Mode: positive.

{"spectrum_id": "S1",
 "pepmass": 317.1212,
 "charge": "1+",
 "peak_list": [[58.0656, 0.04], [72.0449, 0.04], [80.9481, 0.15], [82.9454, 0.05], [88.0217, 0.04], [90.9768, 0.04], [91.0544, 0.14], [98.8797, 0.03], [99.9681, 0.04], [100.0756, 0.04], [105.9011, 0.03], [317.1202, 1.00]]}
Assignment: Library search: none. Formula: undetermined. By mass alone: 100.0756 C5H10NO+, 91.0544 C7H7+, 72.0449 C3H6NO+, 58.0656 C3H8N+. Commonly read as 91.0544 (benzyl or tropylium), though other structures fit. Observed at 5.0 min.

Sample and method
MS platform: Q Exactive Plus
Method: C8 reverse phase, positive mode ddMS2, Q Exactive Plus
Run type: blank
Dataset: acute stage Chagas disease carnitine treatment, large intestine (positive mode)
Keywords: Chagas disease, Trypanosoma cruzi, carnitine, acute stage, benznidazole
